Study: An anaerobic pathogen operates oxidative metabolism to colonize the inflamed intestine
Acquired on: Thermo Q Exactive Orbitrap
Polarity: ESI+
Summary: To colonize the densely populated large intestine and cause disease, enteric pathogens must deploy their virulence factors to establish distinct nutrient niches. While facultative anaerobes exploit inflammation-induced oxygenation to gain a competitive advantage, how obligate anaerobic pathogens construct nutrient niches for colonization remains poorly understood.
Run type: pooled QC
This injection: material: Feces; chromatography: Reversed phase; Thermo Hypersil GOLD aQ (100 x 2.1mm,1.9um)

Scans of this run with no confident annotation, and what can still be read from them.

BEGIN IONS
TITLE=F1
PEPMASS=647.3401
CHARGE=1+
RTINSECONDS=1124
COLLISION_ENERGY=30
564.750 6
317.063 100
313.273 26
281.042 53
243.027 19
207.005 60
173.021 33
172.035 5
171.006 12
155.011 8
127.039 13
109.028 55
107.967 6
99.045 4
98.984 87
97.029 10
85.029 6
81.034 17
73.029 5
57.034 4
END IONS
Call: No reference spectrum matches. No formula scored well. Small ions: 127.039 C6H7O3+, 109.028 C6H5O2+, 97.029 C5H5O2+.

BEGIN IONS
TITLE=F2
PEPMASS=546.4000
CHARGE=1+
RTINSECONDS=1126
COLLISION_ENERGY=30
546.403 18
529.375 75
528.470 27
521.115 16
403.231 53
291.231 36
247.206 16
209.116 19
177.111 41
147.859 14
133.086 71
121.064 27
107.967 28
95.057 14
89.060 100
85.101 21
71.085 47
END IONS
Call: Tentatively CCCCCCCCCc1ccc(OCCOCCOCCOCCOCCOCCOCCO)cc1 (C29H52O8, [M+NH4]+). Likely class: Phenol ethers.
Peaks:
71.085 C5H11+
85.101 C6H13+
121.064 C8H9O+
247.206 C17H27O+
291.231 C19H31O2+
529.375 C29H53O8+ (loss of NH3)
546.403 precursor
Chance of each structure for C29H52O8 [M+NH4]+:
CCCCCCCCCc1ccc(OCCOCCOCCOCCOCCOCCOCCO)cc1 0.62
CCCCCCC(C)(C)c1ccc(OCCOCCOCCOCCOCCOCCOCCO)cc1 0.07
none of these 0.31

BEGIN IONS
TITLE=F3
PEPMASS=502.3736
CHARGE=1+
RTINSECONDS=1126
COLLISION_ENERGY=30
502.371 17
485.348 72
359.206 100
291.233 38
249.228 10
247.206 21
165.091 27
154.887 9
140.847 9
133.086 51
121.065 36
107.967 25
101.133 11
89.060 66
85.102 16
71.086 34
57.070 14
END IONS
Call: Tentatively CCCCCCCCCc1ccc(OCCOCCOCCOCCOCCOCCO)cc1 or a related isomer (C27H48O7, [M+NH4]+). Likely class: Benzene and substituted derivatives.
Peaks:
57.070 C4H9+
71.086 C5H11+
85.102 C6H13+
101.133 C7H17+
121.065 C8H9O+
165.091 C10H13O2+
247.206 C17H27O+
359.206 C18H31O7+ (loss of C9H21N)
485.348 C27H49O7+ (loss of NH3)
502.371 precursor
Chance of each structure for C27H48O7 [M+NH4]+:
CCCCCCC(C)(C)c1ccc(OCCOCCOCCOCCOCCOCCO)cc1 0.21
CCCCCCCCCc1ccc(OCCOCCOCCOCCOCCOCCO)cc1 0.14
none of these 0.65

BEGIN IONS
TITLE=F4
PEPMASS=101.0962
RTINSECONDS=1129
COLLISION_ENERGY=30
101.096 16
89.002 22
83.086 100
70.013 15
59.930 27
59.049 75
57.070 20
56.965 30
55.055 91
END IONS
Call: Ion C6H13O+, likely [M+H]+ of C6H12O; structure open. The spectrum may be mixed.
Peaks:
55.055 C4H7+ (loss of C2H6O)
57.070 C4H9+ (loss of C2H4O)
59.049 C3H7O+ (loss of C3H6)
83.086 C6H11+ (loss of H2O)
101.096 precursor
Chance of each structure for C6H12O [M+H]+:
Methyl isobutyl ketone, CC(=O)CC(C)C 0.34
3-Hexen-1-ol, CCC=CCCO 0.03
Ethyl isopropyl ketone, CCC(=O)C(C)C 0.03
none of these 0.60

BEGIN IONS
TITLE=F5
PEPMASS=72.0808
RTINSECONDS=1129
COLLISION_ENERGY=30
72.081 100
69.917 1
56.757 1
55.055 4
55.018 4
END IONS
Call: The ion is C4H10N+.

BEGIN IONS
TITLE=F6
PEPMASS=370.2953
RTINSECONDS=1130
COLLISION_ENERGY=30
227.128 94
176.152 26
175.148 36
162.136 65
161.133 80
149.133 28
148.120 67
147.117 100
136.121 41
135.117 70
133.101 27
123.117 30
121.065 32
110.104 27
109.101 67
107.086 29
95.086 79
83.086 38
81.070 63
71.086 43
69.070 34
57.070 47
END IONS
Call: Ion C21H40NO4+, likely [M+NH4]+ of C21H36O4; structure open. The spectrum may be mixed.
Peaks:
57.070 C4H9+
69.070 C5H9+
71.086 C5H11+
81.070 C6H9+
83.086 C6H11+
95.086 C7H11+
107.086 C8H11+
109.101 C8H13+
121.065 C8H9O+
123.117 C9H15+
133.101 C10H13+
135.117 C10H15+
147.117 C11H15+
149.133 C11H17+
161.133 C12H17+
175.148 C13H19+ (loss of C8H21NO4)
227.128 C12H19O4+ (loss of C9H21N)

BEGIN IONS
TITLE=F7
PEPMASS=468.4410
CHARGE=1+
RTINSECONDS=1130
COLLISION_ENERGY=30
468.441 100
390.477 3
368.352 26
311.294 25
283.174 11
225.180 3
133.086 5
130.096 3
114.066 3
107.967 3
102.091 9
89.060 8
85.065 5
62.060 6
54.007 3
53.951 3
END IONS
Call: Best ion formula, uncertain: C29H58NO3+.
Peaks:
62.060 C2H8NO+
85.065 C5H9O+
102.091 C5H12NO+
311.294 C20H39O2+ (loss of C9H19NO)
368.352 C23H46NO2+ (loss of C6H12O)
468.441 precursor
Chance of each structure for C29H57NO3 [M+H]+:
CCCCCCCCCCCCCCCCCC(=O)OCCN1C(C)(C)CC(O)CC1(C)C 0.16
CCCCCCCCCCCCCCCCCCOC(=O)CN1C(C)(C)CC(O)CC1(C)C 0.04
none of these 0.80

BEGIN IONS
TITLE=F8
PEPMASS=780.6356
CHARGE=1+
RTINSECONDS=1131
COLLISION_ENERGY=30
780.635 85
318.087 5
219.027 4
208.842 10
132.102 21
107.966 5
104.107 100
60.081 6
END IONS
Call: Ion C46H86NO8+, likely [M]+ of C46H86NO8; structure open. Likely class: Glycerolipids.
Peaks:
60.081 C3H10N+
104.107 C5H14NO+
132.102 C6H14NO2+
780.635 precursor
